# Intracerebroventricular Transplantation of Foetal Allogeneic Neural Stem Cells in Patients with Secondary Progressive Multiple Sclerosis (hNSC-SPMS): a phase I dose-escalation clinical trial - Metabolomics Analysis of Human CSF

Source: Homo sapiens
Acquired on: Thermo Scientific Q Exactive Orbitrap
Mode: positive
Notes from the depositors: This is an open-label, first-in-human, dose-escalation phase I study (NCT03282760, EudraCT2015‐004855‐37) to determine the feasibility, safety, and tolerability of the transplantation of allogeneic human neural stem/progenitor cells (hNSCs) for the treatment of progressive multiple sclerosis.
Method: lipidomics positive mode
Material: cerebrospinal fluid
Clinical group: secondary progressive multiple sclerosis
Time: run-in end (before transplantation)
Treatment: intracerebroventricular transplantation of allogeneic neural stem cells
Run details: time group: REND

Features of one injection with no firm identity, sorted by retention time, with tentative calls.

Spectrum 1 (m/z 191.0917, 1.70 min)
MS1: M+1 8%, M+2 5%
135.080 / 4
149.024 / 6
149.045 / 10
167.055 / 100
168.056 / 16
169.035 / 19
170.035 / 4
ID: Likely siloxane background ion. Estimated probability 0.95.

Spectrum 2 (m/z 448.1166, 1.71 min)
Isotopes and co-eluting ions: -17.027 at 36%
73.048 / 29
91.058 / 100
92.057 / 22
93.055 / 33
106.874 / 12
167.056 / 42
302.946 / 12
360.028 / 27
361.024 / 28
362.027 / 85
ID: Likely metal adduct ion. Estimated probability 0.54.

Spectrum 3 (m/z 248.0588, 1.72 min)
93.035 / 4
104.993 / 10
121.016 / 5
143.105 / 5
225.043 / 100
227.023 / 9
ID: Likely siloxane background ion. Estimated probability 0.95.

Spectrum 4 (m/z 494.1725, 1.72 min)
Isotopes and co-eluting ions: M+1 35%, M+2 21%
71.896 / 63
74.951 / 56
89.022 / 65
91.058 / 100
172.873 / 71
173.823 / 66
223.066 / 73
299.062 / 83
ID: Likely siloxane background ion. A better scan would help confirm this. Estimated probability 0.93.

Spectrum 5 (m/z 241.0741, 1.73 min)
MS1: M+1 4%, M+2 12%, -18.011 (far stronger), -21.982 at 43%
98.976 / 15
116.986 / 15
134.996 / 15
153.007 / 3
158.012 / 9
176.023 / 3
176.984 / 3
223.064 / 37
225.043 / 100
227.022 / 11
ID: Likely siloxane background ion. Estimated probability 0.95.

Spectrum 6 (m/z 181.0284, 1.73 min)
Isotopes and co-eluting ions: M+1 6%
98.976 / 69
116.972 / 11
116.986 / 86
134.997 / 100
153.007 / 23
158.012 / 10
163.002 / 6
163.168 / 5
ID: Likely calcium adduct ion: CaC6H9N2O2+. Estimated probability 0.89.

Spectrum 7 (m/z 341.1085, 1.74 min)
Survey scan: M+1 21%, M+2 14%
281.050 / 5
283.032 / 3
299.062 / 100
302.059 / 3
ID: Likely siloxane background ion. Estimated probability 0.95.

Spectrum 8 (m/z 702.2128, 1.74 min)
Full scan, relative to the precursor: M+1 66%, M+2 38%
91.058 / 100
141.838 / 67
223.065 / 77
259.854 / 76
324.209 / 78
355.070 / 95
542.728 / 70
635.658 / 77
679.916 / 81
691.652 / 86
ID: Likely siloxane background ion. A better scan would help confirm this. Estimated probability 0.93.

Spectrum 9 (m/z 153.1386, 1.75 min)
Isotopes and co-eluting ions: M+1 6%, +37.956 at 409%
56.068 / 1
58.983 / 2
76.002 / 2
93.890 / 2
108.081 / 5 <C7H10N+ (loss of C2H7N)>
124.099 / 5
153.139 / 100 <C9H17N2+ (precursor)>
ID: Best ion formula, uncertain: C9H17N2+. Estimated probability 0.89.

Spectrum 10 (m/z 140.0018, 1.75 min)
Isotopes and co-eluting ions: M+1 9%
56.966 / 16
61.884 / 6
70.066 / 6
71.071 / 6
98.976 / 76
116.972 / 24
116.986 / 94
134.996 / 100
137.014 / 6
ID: Likely inorganic or metal-containing ion. Estimated probability 0.80.

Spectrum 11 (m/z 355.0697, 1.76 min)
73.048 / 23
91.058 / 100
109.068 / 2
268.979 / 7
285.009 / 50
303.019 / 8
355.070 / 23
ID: Likely siloxane background ion. Estimated probability 0.95.

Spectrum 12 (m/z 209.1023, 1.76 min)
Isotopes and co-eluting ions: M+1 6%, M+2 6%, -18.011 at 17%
135.080 / 5
149.045 / 12 <C5H9O5+ (loss of C3H8O)>
167.055 / 100 <C5H11O6+ (loss of C3H6)>
169.035 / 5
209.102 / 9 <C8H17O6+ (precursor)>
ID: Best ion formula, uncertain: C8H17O6+. Estimated probability 0.56.
Chance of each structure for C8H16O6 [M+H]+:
  propan-2-yl (2S,3R,4R)-2,3,4,5-tetrahydroxypentanoate, CC(C)OC(=O)C(O)C(O)C(O)CO 19%
  none of these 81%

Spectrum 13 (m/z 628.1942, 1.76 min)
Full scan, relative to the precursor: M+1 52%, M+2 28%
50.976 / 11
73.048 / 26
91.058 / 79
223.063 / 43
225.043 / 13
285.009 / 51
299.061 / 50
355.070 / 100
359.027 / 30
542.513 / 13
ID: Likely siloxane background ion. Estimated probability 0.95.

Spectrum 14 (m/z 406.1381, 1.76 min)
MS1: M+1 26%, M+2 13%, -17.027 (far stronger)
94.068 / 37 <C3H9FNO+>
126.933 / 38
299.062 / 100 <C16H9F2N2O2+>
299.848 / 37
334.987 / 39
ID: Best ion formula, uncertain: C20H19F3N3O3+. Another ion of the same compound would help confirm this. Estimated probability 0.80.

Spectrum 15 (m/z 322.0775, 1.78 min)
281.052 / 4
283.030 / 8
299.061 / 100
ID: Likely siloxane background ion. Estimated probability 0.95.

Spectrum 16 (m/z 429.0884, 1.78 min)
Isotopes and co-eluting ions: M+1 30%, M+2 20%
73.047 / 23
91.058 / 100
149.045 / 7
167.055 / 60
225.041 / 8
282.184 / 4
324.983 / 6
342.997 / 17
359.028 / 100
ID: Likely siloxane background ion. Estimated probability 0.95.

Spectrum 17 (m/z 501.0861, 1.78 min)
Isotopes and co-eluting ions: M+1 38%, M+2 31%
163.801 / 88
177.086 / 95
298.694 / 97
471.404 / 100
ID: Best ion formula, uncertain: C23H21F3KN2O3S+. Another ion of the same compound would help confirm this. Much of the strong signal is not assigned to this ion.

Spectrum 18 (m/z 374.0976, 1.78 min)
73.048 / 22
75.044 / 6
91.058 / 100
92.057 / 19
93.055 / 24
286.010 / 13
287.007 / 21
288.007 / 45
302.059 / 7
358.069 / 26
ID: Ranked ion formulas (unconfirmed): C15H18F2N3O4S+ 0.54. If right, neutral C15H17F2N3O4S, [M+H]+. If C15H18F2N3O4S+: fragments: 358.069 C14H14F2N3O4S+, 286.010 C10H6F2N3O3S+, 93.055 C3H9O3+, 91.058 C4H11S+, 75.044 C3H7O2+. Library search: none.

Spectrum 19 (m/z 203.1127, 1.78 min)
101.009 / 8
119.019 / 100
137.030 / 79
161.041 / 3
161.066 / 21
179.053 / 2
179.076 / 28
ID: Likely magnesium adduct ion: MgC8H19O4+. Estimated probability 0.80.

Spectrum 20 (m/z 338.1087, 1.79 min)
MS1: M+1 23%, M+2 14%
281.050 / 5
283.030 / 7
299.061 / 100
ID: Likely siloxane background ion. Estimated probability 0.95.

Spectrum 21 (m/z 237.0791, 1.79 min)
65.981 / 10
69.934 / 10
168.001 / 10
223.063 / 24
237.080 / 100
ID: Likely siloxane background ion. A better scan would help confirm this. Estimated probability 0.93.

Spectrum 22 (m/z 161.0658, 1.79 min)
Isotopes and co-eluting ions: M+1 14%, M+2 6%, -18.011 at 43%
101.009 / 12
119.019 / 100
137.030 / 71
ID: Likely magnesium adduct ion: MgC5H13O4+. Estimated probability 0.81.

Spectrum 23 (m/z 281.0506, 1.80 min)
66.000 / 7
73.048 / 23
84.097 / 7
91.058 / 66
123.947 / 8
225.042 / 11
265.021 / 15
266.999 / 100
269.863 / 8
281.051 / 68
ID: Likely siloxane background ion. Estimated probability 0.95.

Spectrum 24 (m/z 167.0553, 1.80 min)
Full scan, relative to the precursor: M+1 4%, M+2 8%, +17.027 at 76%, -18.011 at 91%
91.058 / 1
121.017 / 2
139.027 / 1
144.032 / 3
149.024 / 2
149.045 / 12 <C5H9O5+ (loss of H2O)>
151.024 / 3 <C4H7O6+ (loss of CH4)>
162.043 / 1
167.055 / 100 <C5H11O6+ (precursor)>
ID: [M+H]+ of C5H10O6; best candidate, uncertain: Xylonic acid, O=C(O)C(O)C(O)C(O)CO. Estimated probability 0.70.
Chance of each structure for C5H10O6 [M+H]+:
  Xylonic acid, O=C(O)C(O)C(O)C(O)CO 70%
  none of these 30%

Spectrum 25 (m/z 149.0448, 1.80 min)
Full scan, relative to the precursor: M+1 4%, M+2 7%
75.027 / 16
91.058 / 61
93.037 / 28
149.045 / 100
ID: Best ion formula, uncertain: C5H9O5+. Another ion of the same compound would help confirm this.

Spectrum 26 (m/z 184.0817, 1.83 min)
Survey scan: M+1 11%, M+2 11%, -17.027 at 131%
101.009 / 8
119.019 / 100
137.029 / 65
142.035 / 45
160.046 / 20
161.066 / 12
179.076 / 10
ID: Likely magnesium adduct ion: MgC7H14NO3+. Estimated probability 0.67.

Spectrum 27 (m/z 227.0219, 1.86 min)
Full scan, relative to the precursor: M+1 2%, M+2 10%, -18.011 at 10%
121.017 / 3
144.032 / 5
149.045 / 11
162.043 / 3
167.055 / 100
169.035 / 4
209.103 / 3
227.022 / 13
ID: Likely siloxane background ion. Estimated probability 0.95.

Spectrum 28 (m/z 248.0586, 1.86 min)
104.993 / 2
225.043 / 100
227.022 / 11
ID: Likely siloxane background ion. Estimated probability 0.95.

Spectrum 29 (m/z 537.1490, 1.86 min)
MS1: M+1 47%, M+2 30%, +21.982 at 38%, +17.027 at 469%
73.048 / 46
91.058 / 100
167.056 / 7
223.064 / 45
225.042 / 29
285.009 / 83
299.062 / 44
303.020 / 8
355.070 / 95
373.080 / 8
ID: Likely siloxane background ion. Estimated probability 0.95.

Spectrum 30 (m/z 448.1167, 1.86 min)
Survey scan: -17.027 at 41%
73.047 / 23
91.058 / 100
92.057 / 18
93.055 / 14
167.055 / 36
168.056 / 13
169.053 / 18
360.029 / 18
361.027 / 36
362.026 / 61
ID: Likely metal adduct ion. Estimated probability 0.54.
